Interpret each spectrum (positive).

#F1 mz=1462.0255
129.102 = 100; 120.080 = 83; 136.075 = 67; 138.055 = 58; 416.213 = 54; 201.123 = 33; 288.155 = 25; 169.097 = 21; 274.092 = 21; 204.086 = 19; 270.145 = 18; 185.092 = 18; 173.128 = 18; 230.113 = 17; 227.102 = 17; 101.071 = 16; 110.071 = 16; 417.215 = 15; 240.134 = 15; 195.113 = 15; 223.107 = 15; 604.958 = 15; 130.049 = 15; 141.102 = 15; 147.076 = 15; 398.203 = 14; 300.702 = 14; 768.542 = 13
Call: By mass alone: 173.128 C8H17N2O2+, 169.097 C8H13N2O2+, 147.076 C5H11N2O3+, 141.102 C7H13N2O+, 138.055 C7H8NO2+, 136.075 C8H10NO+, 130.049 C5H8NO3+, 129.102 C6H13N2O+, 120.080 C8H10N+, 110.071 C5H8N3+, 101.071 C4H9N2O+. Possible markers: 136.075 (tyrosine immonium), 120.080 (phenylalanine immonium), 110.071 (histidine immonium). Formula: undetermined. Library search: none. Retention 503 s. Collision energy 35.

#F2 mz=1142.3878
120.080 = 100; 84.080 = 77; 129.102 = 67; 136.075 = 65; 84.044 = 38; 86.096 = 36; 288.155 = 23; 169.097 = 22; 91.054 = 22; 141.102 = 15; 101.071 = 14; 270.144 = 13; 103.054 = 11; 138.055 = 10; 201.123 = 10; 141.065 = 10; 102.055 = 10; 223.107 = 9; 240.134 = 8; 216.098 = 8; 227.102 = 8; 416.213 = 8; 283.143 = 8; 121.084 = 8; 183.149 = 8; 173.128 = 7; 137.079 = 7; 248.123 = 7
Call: By mass alone: 173.128 C8H17N2O2+, 169.097 C8H13N2O2+, 141.102 C7H13N2O+, 141.065 C6H9N2O2+, 138.055 C7H8NO2+, 136.075 C8H10NO+, 129.102 C6H13N2O+, 120.080 C8H10N+, 103.054 C8H7+, 102.055 C4H8NO2+, 101.071 C4H9N2O+, 91.054 C7H7+, 86.096 C5H12N+, 84.080 C5H10N+, 84.044 C4H6NO+. Possible markers: 136.075 (tyrosine immonium), 120.080 (phenylalanine immonium), 91.054 (benzyl or tropylium). Formula: undetermined. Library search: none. The spectrum may be mixed. Retention 498 s. Collision energy 35.

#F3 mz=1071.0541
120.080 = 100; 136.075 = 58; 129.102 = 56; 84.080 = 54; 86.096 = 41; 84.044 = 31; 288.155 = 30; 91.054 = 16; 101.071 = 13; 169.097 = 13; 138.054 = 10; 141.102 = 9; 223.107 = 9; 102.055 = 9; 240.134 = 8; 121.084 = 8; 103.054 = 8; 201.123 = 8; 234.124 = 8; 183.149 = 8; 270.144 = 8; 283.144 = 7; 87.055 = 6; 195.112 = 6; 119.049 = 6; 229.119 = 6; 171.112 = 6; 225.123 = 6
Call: By mass alone: 171.112 C8H15N2O2+, 169.097 C8H13N2O2+, 141.102 C7H13N2O+, 138.054 C7H8NO2+, 136.075 C8H10NO+, 129.102 C6H13N2O+, 120.080 C8H10N+, 103.054 C8H7+, 102.055 C4H8NO2+, 101.071 C4H9N2O+, 91.054 C7H7+, 87.055 C3H7N2O+, 86.096 C5H12N+, 84.080 C5H10N+, 84.044 C4H6NO+. Possible markers: 136.075 (tyrosine immonium), 120.080 (phenylalanine immonium), 91.054 (benzyl or tropylium). Formula: undetermined. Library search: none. Retention 496 s. Collision energy 35.

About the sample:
Organism or sample type: Homo sapiens
Instrument: Thermo Orbitrap Fusion Lumos Tribrid
Study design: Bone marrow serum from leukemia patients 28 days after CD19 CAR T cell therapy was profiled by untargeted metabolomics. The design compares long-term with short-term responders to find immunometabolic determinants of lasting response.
Run details: material: bone marrow serum; time: day 28 after CAR T infusion; clinical group: leukemia, short-term responder to CD19 CAR T therapy; method: reversed-phase positive; treatment: CD19 CAR T cell therapy
Project: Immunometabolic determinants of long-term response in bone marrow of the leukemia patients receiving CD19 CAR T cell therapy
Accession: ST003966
